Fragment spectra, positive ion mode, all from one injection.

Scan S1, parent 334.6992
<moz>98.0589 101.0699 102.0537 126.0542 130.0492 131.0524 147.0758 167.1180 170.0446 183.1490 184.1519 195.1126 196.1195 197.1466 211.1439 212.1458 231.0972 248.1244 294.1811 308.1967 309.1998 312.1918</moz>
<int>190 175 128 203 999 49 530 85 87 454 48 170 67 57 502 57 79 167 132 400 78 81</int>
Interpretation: Small ions: 102.0537 C4H8NO2+, 101.0699 C4H9N2O+. Elutes at 276 s.

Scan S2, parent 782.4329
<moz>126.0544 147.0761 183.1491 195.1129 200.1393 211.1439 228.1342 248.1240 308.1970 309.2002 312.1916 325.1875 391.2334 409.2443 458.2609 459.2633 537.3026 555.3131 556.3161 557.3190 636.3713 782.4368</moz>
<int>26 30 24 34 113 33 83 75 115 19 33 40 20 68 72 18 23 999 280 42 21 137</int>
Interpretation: Tentatively CCC(C)C(NC(=O)C(N)CC(N)=O)C(=O)N1CCCC1C(=O)N1CCCC1C(=O)NC(CC(C)C)C(=O)NC(C(=O)NC(CCC(N)=O)C(=O)O)C(C)O or a related isomer (C35H59N9O11, [M+H]+). Class: Polypeptides. Estimated probability 0.52. Elutes at 278 s.
Fragment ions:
- m/z 782.4368 precursor
- m/z 228.1342 C10H18N3O3+
- m/z 200.1393 C9H18N3O2+
Ranked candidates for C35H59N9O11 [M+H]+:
- CCC(C)C(NC(=O)C(N)CC(N)=O)C(=O)N1CCCC1C(=O)N1CCCC1C(=O)NC(CC(C)C)C(=O)NC(C(=O)NC(CCC(N)=O)C(=O)O)C(C)O (26%)
- none of these (74%)

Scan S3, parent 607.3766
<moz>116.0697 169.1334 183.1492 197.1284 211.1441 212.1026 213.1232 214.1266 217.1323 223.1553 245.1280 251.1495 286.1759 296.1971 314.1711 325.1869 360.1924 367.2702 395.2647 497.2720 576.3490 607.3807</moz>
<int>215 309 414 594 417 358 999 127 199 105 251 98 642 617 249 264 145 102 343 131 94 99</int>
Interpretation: Tentatively CC(C)C(NC(=O)C1CCCN1)C(=O)NC(C(=O)NC(C(=O)N1CCCC1C(=O)N1CCCC1C(=O)O)C(C)C)C(C)C or a related isomer (C30H50N6O7, [M+H]+). Class: Polypeptides. Estimated probability 0.51. Elutes at 278 s.
Fragment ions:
- m/z 607.3807 precursor
- m/z 360.1924 C19H26N3O4+
- m/z 245.1280 C14H17N2O2+
- m/z 217.1323 C13H17N2O+
- m/z 213.1232 C10H17N2O3+
- m/z 212.1026 C9H14N3O3+
- m/z 211.1441 C11H19N2O2+
- m/z 197.1284 C10H17N2O2+
- m/z 183.1492 C10H19N2O+
- m/z 169.1334 C9H17N2O+
- m/z 116.0697 C5H10NO2+
Ranked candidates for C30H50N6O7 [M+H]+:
- CC(C)C(NC(=O)C1CCCN1)C(=O)NC(C(=O)NC(C(=O)N1CCCC1C(=O)N1CCCC1C(=O)O)C(C)C)C(C)C (21%)
- CC(C)C(N)C(=O)N1CCCC1C(=O)NC(C(=O)NC(C(=O)N1CCCC1C(=O)N1CCCC1C(=O)O)C(C)C)C(C)C (in silico) (6%)
- none of these (73%)

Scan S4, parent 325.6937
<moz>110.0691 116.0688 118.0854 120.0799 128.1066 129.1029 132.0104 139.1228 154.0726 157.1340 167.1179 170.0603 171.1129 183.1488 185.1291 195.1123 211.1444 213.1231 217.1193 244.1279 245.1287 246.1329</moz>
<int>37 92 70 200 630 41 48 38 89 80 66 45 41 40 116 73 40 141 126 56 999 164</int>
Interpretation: Small ions: 118.0854 C5H12NO2+, 116.0688 C5H10NO2+. Elutes at 279 s.

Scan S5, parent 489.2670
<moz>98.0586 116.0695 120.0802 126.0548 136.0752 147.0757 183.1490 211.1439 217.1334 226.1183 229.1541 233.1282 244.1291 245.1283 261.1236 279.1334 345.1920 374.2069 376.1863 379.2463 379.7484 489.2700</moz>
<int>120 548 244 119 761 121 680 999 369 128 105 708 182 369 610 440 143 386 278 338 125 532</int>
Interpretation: Tentatively CC(C)CC(N)C(=O)N1CCCC1C(=O)NC(Cc1ccc(O)cc1)C(=O)N1CCCC1C(=O)O or a related isomer (C25H36N4O6, [M+H]+). Class: Polypeptides. Estimated probability 0.52. Elutes at 282 s.
Fragment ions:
- m/z 489.2700 precursor
- m/z 374.2069 C20H28N3O4+
- m/z 233.1282 C13H17N2O2+
- m/z 229.1541 C11H21N2O3+
- m/z 226.1183 C10H16N3O3+
- m/z 217.1334 C13H17N2O+
- m/z 211.1439 C11H19N2O2+
- m/z 183.1490 C10H19N2O+
- m/z 147.0757 C5H11N2O3+
- m/z 136.0752 C8H10NO+
- m/z 126.0548 C6H8NO2+
- m/z 116.0695 C5H10NO2+
- m/z 98.0586 C5H8NO+
Ranked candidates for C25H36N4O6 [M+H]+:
- CC(C)CC(N)C(=O)N1CCCC1C(=O)NC(Cc1ccc(O)cc1)C(=O)N1CCCC1C(=O)O (18%)
- CCC(C)C(N)C(=O)N1CCCC1C(=O)NC(Cc1ccc(O)cc1)C(=O)N1CCCC1C(=O)O (in silico) (4%)
- none of these (78%)

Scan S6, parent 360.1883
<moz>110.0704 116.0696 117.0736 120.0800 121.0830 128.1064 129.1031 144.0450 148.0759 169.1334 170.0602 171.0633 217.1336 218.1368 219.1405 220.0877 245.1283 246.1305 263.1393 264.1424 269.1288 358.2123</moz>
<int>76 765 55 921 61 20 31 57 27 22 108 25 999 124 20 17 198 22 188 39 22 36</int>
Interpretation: Tentatively Pro-Phe-Pro, O=C(NC(Cc1ccccc1)C(=O)N1CCCC1C(=O)O)C1CCCN1 or a related isomer (C19H25N3O4, [M+H]+). Class: Polypeptides. Estimated probability 0.57. Elutes at 284 s.
Fragment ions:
- m/z 263.1393 C14H19N2O3+
- m/z 245.1283 C14H17N2O2+
- m/z 217.1336 C13H17N2O+
- m/z 170.0602 C11H8NO+
- m/z 144.0450 C9H6NO+
- m/z 116.0696 C5H10NO2+
- m/z 110.0704 C5H8N3+
Ranked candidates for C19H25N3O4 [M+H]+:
- Pro-Phe-Pro, O=C(NC(Cc1ccccc1)C(=O)N1CCCC1C(=O)O)C1CCCN1 (57%)
- Phe-Pro-Pro, NC(Cc1ccccc1)C(=O)N1CCCC1C(=O)N1CCCC1C(=O)O (8%)
- none of these (35%)

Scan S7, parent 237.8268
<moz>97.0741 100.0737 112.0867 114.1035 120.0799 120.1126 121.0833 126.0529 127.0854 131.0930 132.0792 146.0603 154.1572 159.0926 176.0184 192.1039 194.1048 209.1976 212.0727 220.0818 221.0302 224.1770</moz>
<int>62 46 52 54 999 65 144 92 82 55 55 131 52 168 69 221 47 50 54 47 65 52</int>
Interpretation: No confident match or formula. Elutes at 287 s.

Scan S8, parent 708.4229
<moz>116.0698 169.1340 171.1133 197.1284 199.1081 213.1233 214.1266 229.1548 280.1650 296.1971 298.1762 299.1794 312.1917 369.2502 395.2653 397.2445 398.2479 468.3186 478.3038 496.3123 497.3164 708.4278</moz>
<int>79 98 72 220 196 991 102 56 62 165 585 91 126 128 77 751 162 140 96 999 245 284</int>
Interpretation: Likely CC(C)C(NC(=O)C(NC(=O)C1CCCN1C(=O)C(N)C(C)O)C(C)C)C(=O)NC(C(=O)N1CCCC1C(=O)N1CCCC1C(=O)O)C(C)C or a close isomer (C34H57N7O9, [M+H]+). Class: Polypeptides. Estimated probability 0.79. Elutes at 288 s.
Fragment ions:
- m/z 708.4278 precursor
- m/z 213.1233 C10H17N2O3+
- m/z 199.1081 C9H15N2O3+
- m/z 197.1284 C10H17N2O2+
- m/z 171.1133 C8H15N2O2+
- m/z 169.1340 C9H17N2O+
- m/z 116.0698 C5H10NO2+
Ranked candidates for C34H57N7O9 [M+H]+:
- CC(C)C(NC(=O)C(NC(=O)C1CCCN1C(=O)C(N)C(C)O)C(C)C)C(=O)NC(C(=O)N1CCCC1C(=O)N1CCCC1C(=O)O)C(C)C (79%)
- none of these (21%)

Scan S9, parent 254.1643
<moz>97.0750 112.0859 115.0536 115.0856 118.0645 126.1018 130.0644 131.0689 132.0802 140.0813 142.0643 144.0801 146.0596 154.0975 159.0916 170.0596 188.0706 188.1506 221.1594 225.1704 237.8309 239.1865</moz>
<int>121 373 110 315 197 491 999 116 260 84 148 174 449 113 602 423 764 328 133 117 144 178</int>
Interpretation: No confident match or formula. Elutes at 289 s.

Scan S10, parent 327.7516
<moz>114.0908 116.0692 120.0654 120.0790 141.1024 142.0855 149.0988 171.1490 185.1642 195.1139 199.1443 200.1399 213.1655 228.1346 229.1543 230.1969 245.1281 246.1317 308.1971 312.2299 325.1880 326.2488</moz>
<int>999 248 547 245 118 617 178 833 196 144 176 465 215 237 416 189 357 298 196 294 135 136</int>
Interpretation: Small ions: 116.0692 C5H10NO2+. Elutes at 289 s.

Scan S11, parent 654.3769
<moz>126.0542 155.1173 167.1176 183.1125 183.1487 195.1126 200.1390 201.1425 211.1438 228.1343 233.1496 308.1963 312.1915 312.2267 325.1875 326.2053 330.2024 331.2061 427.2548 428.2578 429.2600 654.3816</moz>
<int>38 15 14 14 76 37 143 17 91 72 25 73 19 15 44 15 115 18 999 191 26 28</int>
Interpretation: Tentatively CCC(C)C(NC(=O)C(N)CC(N)=O)C(=O)N1CCCC1C(=O)N1CCCC1C(=O)NC(CC(C)C)C(=O)NC(C(=O)O)C(C)O or a related isomer (C30H51N7O9, [M+H]+). Class: Polypeptides. Estimated probability 0.52. Elutes at 292 s.
Fragment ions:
- m/z 654.3816 precursor
- m/z 211.1438 C11H19N2O2+
- m/z 200.1390 C9H18N3O2+
- m/z 183.1487 C10H19N2O+
Ranked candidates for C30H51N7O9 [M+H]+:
- CCC(C)C(NC(=O)C(N)CC(N)=O)C(=O)N1CCCC1C(=O)N1CCCC1C(=O)NC(CC(C)C)C(=O)NC(C(=O)O)C(C)O (37%)
- CC(C)CC(NC(=O)C1CCCN1C(=O)C1CCCN1C(=O)C(CC(C)C)NC(=O)C(N)CC(N)=O)C(=O)NC(C(=O)O)C(C)O (6%)
- none of these (57%)

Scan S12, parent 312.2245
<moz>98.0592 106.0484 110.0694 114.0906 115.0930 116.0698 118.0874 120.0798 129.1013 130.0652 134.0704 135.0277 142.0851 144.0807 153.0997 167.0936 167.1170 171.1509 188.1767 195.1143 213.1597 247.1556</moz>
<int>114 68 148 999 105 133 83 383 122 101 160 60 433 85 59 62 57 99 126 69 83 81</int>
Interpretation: Small ions: 118.0874 C5H12NO2+, 116.0698 C5H10NO2+, 106.0484 C3H8NO3+. Elutes at 294 s.

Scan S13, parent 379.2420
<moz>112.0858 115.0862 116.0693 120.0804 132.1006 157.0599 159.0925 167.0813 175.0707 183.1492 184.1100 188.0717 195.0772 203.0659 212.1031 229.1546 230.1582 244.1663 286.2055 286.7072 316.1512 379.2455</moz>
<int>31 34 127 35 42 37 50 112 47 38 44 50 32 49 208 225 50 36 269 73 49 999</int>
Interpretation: Small ions: 116.0693 C5H10NO2+, 115.0862 C5H11N2O+. Candidate ion formulas, none certain: C18H31N6O3+ (81% of fragment height). Elutes at 294 s.

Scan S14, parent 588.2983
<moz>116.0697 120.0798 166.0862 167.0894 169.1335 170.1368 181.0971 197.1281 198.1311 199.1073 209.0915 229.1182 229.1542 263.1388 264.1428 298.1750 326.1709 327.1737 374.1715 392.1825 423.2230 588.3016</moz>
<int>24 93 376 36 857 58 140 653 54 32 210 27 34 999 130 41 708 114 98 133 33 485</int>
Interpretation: Likely CC(C)C(NC(=O)C1CCCN1)C(=O)NC(CCC(=O)O)C(=O)N1CCCC1C(=O)NC(Cc1ccccc1)C(=O)O or a close isomer (C29H41N5O8, [M+H]+). Class: Polypeptides. Estimated probability 0.80. Elutes at 295 s.
Fragment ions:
- m/z 588.3016 precursor
- m/z 374.1715 C19H24N3O5+
- m/z 209.0915 C10H13N2O3+
- m/z 197.1281 C10H17N2O2+
- m/z 181.0971 C9H13N2O2+
- m/z 169.1335 C9H17N2O+
- m/z 166.0862 C9H12NO2+
Ranked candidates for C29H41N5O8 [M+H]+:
- CC(C)C(NC(=O)C1CCCN1)C(=O)NC(CCC(=O)O)C(=O)N1CCCC1C(=O)NC(Cc1ccccc1)C(=O)O (80%)
- none of these (20%)

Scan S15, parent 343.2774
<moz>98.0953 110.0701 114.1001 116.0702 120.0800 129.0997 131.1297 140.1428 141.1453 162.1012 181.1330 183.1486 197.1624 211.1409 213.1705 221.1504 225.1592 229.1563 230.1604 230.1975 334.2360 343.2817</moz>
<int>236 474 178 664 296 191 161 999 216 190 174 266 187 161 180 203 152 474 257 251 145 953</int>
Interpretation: Likely formula C16H34N6O2 ([M+H]+, ion C16H35N6O2+). Estimated probability 0.72. Elutes at 297 s.
Fragment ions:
- m/z 343.2817 precursor
- m/z 230.1975 C10H24N5O+
- m/z 230.1604 C9H20N5O2+
- m/z 225.1592 C12H21N2O2+
- m/z 213.1705 C10H21N4O+
- m/z 197.1624 C11H21N2O+
- m/z 183.1486 C10H19N2O+
- m/z 181.1330 C10H17N2O+
- m/z 162.1012 C9H12N3+
- m/z 140.1428 C9H18N+
- m/z 116.0702 C5H10NO2+
- m/z 114.1001 C5H12N3+
- m/z 110.0701 C5H8N3+
- m/z 98.0953 C6H12N+

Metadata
Organism or sample type: Photorhabdus or Xenorhabdus
MS platform: impact
Preparation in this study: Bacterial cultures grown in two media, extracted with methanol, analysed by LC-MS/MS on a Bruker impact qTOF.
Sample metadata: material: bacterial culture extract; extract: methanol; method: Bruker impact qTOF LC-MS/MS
Project: PhotoXeno Thai screen
Keywords: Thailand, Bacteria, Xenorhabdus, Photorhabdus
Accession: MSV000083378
